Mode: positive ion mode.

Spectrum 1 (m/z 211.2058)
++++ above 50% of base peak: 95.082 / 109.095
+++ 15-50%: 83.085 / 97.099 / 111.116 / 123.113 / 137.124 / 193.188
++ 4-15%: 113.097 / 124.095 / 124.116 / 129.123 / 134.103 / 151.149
Best ion formula, uncertain: C14H27O+. Some main peaks are unassigned, so the spectrum may be mixed. Retention time: 417 s.

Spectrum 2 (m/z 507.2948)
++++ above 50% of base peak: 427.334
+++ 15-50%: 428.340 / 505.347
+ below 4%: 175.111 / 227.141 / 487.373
The ion is C23H48NaO8S+. This scan alone may not settle the call. Some main peaks are unassigned, so the spectrum may be mixed. Retention time: 451 s.

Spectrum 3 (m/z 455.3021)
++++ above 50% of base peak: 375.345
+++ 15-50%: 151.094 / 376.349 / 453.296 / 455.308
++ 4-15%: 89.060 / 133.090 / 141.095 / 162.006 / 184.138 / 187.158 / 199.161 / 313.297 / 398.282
Best ion formula, uncertain: C22H47O7S+. This scan alone may not settle the call. Retention time: 479 s.

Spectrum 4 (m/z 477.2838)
++++ above 50% of base peak: 397.330 [C22H46NaO4+ (SO3 lost)]
+++ 15-50%: 398.332 / 475.343 / 477.288 [precursor]
++ 4-15%: 86.096 / 105.071 [C8H9+] / 133.090 / 134.090 / 153.124 [C8H18NaO+] / 204.111 / 237.099 / 386.314 / 441.370 / 458.385
Tentatively 2-[2-(2-hexadecoxyethoxy)ethoxy]ethyl hydrogen sulfate, CCCCCCCCCCCCCCCCOCCOCCOCCOS(=O)(=O)O or a related isomer (C22H46O7S, [M+Na]+). This ion alone may not settle the call. Retention time: 480 s.

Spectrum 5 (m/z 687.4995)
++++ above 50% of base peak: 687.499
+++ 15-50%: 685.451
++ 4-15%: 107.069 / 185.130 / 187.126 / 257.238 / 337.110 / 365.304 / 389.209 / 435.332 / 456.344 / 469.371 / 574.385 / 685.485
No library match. Formula: undetermined. Low-mass fragments fit 107.069 C4H11O3+. Retention time: 484 s.

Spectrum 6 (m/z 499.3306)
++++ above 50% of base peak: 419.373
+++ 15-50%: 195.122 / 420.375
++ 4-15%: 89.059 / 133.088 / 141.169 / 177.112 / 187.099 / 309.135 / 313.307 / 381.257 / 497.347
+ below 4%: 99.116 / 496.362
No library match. Formula: undetermined. Losses from the precursor: SO3 to 419.373. Low-mass fragments fit 89.059 C4H9O2+. Retention time: 486 s.

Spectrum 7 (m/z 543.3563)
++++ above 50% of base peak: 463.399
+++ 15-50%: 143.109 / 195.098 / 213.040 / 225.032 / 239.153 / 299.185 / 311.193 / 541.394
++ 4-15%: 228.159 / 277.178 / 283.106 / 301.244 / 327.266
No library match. Formula: undetermined. Losses from the precursor: SO3 to 463.399. Retention time: 495 s.

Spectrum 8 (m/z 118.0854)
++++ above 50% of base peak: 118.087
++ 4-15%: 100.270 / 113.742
Best ion formula, uncertain: C5H12NO2+. This scan alone may not settle the call. Retention time: 539 s.

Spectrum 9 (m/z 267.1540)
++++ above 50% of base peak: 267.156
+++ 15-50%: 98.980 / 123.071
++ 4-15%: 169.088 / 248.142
Best ion formula, uncertain: C13H24NaO4+. This scan alone may not settle the call. Retention time: 542 s.

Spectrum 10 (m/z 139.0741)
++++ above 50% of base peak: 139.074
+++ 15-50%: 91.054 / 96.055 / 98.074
Best ion formula, uncertain: C8H11O2+. This scan alone may not settle the call. Retention time: 550 s.

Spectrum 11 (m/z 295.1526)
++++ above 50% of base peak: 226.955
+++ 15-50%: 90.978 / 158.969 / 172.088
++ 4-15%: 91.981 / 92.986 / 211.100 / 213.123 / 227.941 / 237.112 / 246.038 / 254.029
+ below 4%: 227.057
Likely inorganic or metal-containing ion. Retention time: 595 s.

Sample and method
Sample origin: Homo sapiens
Instrument: maXis
Study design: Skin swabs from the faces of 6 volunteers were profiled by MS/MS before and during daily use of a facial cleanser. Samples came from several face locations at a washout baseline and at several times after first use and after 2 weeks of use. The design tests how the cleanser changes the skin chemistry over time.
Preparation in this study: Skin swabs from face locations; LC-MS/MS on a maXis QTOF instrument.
Treatment: no cleanser (washout, water only)
Time: end of washout, week 4
Material: facial skin swab
Dataset: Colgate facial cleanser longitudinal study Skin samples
